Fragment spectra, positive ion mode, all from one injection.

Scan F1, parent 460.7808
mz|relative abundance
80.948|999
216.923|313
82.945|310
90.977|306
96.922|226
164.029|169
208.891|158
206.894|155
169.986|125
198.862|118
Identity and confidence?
Likely inorganic or metal-containing ion. Confidence 0.80. Retention 17 s.

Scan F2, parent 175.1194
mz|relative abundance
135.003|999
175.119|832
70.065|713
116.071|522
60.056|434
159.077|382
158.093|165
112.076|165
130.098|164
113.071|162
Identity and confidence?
Tentatively Arginine, NC(N)=NCCCC(N)C(=O)O (C6H14N4O2, [M+H]+). Likely class: Carboxylic acids and derivatives. Confidence 0.64. Retention 17 s.
Fragment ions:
  m/z 175.119 precursor
  m/z 158.093 C6H12N3O2+ (NH3 lost)
  m/z 130.098 C5H12N3O+ (CH3NO lost)
  m/z 116.071 C5H10NO2+ (CH5N3 lost)
  m/z 113.071 C5H9N2O+ (CH6N2O lost)
  m/z 70.065 C4H8N+ (C2H7N3O2 lost)
Possible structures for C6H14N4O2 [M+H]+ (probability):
  Arginine, NC(N)=NCCCC(N)C(=O)O 0.64
  other 0.36

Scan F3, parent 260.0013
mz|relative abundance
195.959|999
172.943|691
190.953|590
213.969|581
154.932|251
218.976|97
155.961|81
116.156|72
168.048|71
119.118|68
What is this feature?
Likely inorganic or metal-containing ion. Confidence 0.80. Retention 25 s.

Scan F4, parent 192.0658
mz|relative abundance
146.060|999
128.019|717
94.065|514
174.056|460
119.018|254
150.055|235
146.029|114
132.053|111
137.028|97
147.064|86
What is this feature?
Tentatively 4-anilino-4-oxobut-2-enoic acid, O=C(O)C=CC(=O)Nc1ccccc1 (C10H9NO3, [M+H]+). Confidence 0.65. Retention 31 s.
Fragment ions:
  m/z 174.056 C10H8NO2+ (H2O lost)
  m/z 150.055 C8H8NO2+ (C2H2O lost)
  m/z 146.060 C9H8NO+ (CH2O2 lost)
  m/z 94.065 C6H8N+ (C4H2O3 lost)
Possible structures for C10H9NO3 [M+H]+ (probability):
  4-anilino-4-oxobut-2-enoic acid, O=C(O)C=CC(=O)Nc1ccccc1 0.65
  other 0.35

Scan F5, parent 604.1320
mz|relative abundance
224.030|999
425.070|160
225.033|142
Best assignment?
Ranked ion formulas (unconfirmed): C24H30NO15S+ (87% of fragment height). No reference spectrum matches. Retention 87 s.

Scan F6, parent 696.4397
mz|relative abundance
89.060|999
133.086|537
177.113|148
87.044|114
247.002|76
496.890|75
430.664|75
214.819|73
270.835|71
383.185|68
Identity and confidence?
Likely HO-PEG15-OH, OCCOCCOCCOCCOCCOCCOCCOCCOCCOCCOCCOCCOCCOCCOCCO (C30H62O16, [M+NH4]+). Likely class: Organooxygen compounds. Confidence 0.87. Retention 158 s.
Fragment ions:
  m/z 177.113 C8H17O4+ (piece *CCOCCOCCOCCO)
  m/z 133.086 C6H13O3+ (piece *CCOCCOCCO)
  m/z 89.060 C4H9O2+ (piece *CCOCCO)
  m/z 87.044 C4H7O2+
Possible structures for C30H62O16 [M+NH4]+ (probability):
  HO-PEG15-OH, OCCOCCOCCOCCOCCOCCOCCOCCOCCOCCOCCOCCOCCOCCOCCO 0.87
  other 0.13

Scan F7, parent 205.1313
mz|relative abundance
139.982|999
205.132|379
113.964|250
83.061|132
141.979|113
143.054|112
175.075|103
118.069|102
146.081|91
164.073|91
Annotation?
Ion formula C10H18N2NaO+; adduct and structure open. Another ion of the same compound would help confirm this. Much of the strong signal is not assigned to this ion. Retention 167 s.

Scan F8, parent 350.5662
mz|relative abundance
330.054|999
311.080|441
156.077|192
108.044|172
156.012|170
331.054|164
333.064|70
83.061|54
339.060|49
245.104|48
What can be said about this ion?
Low-mass fragments fit 108.044 C6H6NO+, 83.061 C4H7N2+. No confident formula. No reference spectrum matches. Retention 183 s.

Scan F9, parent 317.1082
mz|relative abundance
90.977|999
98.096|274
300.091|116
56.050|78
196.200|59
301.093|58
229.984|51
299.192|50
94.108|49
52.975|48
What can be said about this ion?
Low-mass fragments fit 98.096 C6H12N+, 56.050 C3H6N+. No confident formula. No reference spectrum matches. Retention 201 s.

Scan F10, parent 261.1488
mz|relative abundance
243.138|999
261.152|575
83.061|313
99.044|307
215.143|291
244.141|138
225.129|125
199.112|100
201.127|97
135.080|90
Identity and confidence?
Mass differences fit H2O to 243.138, 2 H2O to 225.129, CH2O2 to 215.143. Low-mass fragments fit 83.061 C4H7N2+. No confident formula. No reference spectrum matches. Retention 219 s.

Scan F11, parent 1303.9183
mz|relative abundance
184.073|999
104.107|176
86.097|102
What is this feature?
Low-mass fragments fit 104.107 C5H14NO+, 86.097 C5H12N+. No confident formula. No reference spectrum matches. Retention 311 s.

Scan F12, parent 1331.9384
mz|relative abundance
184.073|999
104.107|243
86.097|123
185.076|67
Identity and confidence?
Low-mass fragments fit 104.107 C5H14NO+, 86.097 C5H12N+. No confident formula. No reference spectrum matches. Retention 322 s.

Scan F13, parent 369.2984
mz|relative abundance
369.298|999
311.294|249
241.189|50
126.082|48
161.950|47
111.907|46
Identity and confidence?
Ion formula probably C22H41O4+. Confidence 0.51. Retention 338 s.
Fragment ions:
  m/z 369.298 precursor
  m/z 311.294 C20H39O2+ (C2H2O2 lost)
Possible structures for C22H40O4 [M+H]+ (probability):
  Octadecyl fumarate, CCCCCCCCCCCCCCCCCCOC(=O)C=CC(=O)O 0.35
  other 0.65

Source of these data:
Organism or sample type: Rattus norvegicus
Acquired on: Q Exactive
Preparation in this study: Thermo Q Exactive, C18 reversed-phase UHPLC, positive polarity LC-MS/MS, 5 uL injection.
Method: C18 RP-UHPLC, Q Exactive, positive mode
Material: plasma
